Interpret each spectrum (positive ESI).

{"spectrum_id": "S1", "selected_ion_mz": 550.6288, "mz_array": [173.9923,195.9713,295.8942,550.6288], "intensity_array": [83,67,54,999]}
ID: Reads as inorganic or metal-containing ion. Confidence 0.80. tR 11.1 min.

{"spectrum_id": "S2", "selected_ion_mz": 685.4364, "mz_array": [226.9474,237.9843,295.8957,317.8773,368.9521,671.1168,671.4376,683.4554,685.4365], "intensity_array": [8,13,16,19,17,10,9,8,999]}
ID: The ion is C42H63NaO4P+. This ion alone may not settle the call. tR 11.8 min.

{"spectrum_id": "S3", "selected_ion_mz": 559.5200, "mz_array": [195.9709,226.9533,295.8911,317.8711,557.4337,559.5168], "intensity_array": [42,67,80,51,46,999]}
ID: Reads as inorganic or metal-containing ion. A better scan would help confirm this. Confidence 0.78. tR 11.9 min.

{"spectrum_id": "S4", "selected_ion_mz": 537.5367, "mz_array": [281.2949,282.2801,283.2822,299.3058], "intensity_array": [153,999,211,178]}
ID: The ion is C34H69N2O2+. tR 12.0 min.

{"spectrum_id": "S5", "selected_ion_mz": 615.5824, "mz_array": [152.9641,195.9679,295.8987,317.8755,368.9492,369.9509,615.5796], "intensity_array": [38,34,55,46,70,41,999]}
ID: Reads as inorganic or metal-containing ion. Confidence 0.80. tR 12.4 min.

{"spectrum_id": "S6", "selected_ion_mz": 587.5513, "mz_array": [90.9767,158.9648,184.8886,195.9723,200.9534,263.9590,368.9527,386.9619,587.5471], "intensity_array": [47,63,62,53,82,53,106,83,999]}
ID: Reads as inorganic or metal-containing ion. Confidence 0.80. tR 13.1 min.

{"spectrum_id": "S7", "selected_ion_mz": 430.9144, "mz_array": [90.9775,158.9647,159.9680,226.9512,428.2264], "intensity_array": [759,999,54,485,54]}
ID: Likely salt cluster ion: C6H6O12Na7+. Confidence 0.84. tR 13.2 min.

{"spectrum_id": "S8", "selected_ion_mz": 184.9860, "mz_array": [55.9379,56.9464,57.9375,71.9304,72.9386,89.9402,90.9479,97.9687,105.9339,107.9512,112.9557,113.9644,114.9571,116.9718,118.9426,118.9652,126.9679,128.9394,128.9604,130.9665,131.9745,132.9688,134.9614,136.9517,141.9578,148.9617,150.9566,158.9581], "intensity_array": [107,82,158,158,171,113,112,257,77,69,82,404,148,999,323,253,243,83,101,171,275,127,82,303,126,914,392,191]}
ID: Reads as inorganic or metal-containing ion. Confidence 0.80. tR 13.3 min.

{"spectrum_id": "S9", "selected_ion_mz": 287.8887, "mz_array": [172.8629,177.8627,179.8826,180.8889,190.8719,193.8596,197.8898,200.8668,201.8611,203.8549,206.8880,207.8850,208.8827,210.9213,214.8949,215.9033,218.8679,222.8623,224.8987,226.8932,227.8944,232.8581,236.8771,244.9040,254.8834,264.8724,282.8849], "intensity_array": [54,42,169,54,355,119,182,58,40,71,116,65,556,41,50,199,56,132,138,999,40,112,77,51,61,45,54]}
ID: Reads as inorganic or metal-containing ion. Confidence 0.80. tR 13.3 min.

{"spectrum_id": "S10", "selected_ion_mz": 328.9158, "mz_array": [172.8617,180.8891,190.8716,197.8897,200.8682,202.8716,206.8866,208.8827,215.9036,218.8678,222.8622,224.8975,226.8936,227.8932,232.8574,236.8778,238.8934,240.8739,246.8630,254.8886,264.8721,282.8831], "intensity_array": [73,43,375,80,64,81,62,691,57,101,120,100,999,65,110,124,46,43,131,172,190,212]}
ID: Reads as inorganic or metal-containing ion. Confidence 0.80. tR 13.4 min.

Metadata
Instrument: maXis
Study design: Coffee products (ground, whole-bean and brewed) were profiled by untargeted LC-MS/MS as part of a food metabolomics class project. The design compares solid coffee extracts with brewed liquid coffee extracts across commercial products.
Sample metadata: method: C18 reverse phase UHPLC, maXis Impact HD, ESI positive; run type: blank
Dataset: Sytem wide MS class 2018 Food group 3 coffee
Keywords: coffee, food, GFOP
